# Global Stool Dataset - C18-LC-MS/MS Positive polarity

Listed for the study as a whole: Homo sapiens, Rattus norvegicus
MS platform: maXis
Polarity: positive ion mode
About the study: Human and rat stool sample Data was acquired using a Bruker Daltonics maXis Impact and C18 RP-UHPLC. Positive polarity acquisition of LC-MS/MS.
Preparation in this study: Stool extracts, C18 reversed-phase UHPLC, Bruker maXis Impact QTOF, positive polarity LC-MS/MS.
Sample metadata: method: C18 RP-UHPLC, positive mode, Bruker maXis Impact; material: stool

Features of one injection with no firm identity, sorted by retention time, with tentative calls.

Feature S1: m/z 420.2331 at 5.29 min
124.0763, 30 | 126.0937, 25 | 130.0675, 21 | 166.0900, 25 | 180.1035, 120 [C10H14NO2+] | 221.1105, 20 | 235.1258, 51 | 277.1342, 28 | 294.1404, 74 | 295.1477, 999 [C23H19+] | 296.1501, 169 | 297.1574, 25 | 303.1712, 20 | 384.0988, 48 | 420.2338, 56
Result: Ion formula probably C25H30N3O3+. Estimated probability 0.61.

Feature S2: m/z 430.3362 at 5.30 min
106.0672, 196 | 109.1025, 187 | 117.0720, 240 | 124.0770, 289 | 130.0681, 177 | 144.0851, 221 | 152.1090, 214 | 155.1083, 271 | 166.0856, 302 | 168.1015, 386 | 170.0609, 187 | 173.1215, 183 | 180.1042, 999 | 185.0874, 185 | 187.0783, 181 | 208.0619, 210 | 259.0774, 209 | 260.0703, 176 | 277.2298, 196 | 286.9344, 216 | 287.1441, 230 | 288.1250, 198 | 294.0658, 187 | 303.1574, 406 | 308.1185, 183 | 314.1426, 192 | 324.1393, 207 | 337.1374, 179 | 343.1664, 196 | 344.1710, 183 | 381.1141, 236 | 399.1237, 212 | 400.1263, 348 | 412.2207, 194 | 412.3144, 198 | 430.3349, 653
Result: Ion formula probably C27H44NO3+. This scan alone may not settle the call. Much of the strong signal is not assigned to this ion.

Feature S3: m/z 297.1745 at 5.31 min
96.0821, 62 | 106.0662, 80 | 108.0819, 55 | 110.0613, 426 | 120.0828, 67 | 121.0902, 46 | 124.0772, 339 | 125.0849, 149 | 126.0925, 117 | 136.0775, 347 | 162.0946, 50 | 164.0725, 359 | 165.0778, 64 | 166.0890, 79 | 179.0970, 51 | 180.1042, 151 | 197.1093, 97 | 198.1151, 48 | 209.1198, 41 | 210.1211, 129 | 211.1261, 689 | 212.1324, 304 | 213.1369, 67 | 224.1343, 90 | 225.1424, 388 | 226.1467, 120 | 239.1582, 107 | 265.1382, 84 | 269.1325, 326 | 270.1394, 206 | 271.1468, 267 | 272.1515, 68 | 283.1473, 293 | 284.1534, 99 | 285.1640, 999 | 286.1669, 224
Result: Small ions: 124.0772 C7H10NO+, 110.0613 C6H8NO+, 108.0819 C7H10N+, 96.0821 C6H10N+.

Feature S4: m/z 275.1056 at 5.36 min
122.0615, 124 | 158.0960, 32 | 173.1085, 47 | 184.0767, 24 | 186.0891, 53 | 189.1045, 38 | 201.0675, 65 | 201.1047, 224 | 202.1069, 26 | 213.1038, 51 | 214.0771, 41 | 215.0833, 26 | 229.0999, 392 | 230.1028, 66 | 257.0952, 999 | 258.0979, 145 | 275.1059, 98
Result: Ion formula probably C14H15N2O4+. This scan alone may not settle the call.

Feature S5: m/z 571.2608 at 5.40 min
121.0671, 34 | 124.0757, 94 [C7H10NO+] | 126.0925, 39 | 129.1012, 58 [C6H13N2O+] | 130.0667, 197 | 131.0716, 102 [C6H11O3+] | 133.0889, 37 | 138.0954, 38 | 149.0612, 82 [C9H9O2+] | 157.1350, 47 [C8H17N2O+] | 166.0868, 68 [C9H12NO2+] | 167.0627, 36 | 180.1034, 378 [C10H14NO2+] | 181.1068, 50 | 193.0820, 39 | 206.0792, 37 | 215.1392, 50 [C10H19N2O3+] | 227.1745, 59 [C12H23N2O2+] | 229.1541, 79 [C11H21N2O3+] | 233.1686, 35 | 234.1153, 42 | 237.1076, 43 [C8H17N2O6+] | 299.1037, 174 | 300.1066, 51 | 301.1041, 38 | 303.1734, 63 [C22H23O+] | 304.1846, 44 | 305.1954, 37 | 315.1330, 48 [C17H19N2O4+] | 317.1160, 999 | 318.1204, 190 | 318.1667, 47 | 357.1382, 35 | 397.1837, 37 | 446.1497, 44 | 556.1201, 46
Result: Ion formula probably C32H35N4O6+. This scan alone may not settle the call. Estimated probability 0.67.

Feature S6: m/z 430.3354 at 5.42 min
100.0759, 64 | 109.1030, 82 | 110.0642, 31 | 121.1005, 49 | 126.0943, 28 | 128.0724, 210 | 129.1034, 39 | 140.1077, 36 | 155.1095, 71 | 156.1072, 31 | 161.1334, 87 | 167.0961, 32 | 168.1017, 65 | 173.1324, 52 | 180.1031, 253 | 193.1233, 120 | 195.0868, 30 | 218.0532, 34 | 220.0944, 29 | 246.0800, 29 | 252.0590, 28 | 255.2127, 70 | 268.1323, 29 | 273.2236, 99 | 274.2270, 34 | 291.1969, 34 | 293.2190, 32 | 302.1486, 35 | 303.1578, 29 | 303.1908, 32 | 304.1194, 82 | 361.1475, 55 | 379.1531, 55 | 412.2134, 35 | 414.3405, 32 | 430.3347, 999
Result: Ion formula probably C27H44NO3+. This scan alone may not settle the call.

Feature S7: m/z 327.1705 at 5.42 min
110.0727, 99 | 124.0782, 69 | 125.0822, 68 | 126.0920, 95 [C7H12NO+] | 134.0521, 57 | 135.0343, 57 | 138.0910, 77 [C8H12NO+] | 144.0839, 109 | 145.0271, 64 [C9H5O2+] | 147.0685, 243 | 156.0771, 59 | 171.1169, 55 [C13H15+] | 173.1288, 94 [C8H17N2O2+] | 180.1035, 321 [C10H14NO2+] | 181.1083, 164 | 184.0735, 57 [C12H10NO+] | 189.1305, 76 | 194.0590, 57 [C13H8NO+] | 202.0854, 999 [C12H12NO2+] | 203.0907, 274 | 204.1008, 181 [C12H14NO2+] | 210.0817, 65 | 218.0491, 97 | 219.0596, 88 | 220.0703, 66 | 224.1741, 63 | 225.1126, 72 | 233.1714, 58 | 236.0607, 133 | 238.0856, 83 [C15H12NO2+ (C4H11NO lost)] | 249.0950, 60 | 255.0716, 116 | 256.0606, 57 | 269.0863, 88 | 287.1119, 56 | 327.1714, 848 [precursor]
Result: Ion formula probably C19H23N2O3+. Estimated probability 0.57.

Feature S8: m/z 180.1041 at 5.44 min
104.0505, 30 | 105.0583, 25 | 106.0658, 200 [C7H8N+ (C3H6O2 lost)] | 107.0732, 98 | 108.0818, 34 | 119.0721, 34 | 120.0817, 999 [C8H10N+ (C2H4O2 lost)] | 121.0890, 626 | 122.0922, 50 | 134.0968, 66 [C9H12N+ (CH2O2 lost)] | 138.0907, 26 | 162.0934, 106 | 180.1028, 360 [precursor]
Result: Ion formula probably C10H14NO2+. This scan alone may not settle the call. Estimated probability 0.60.
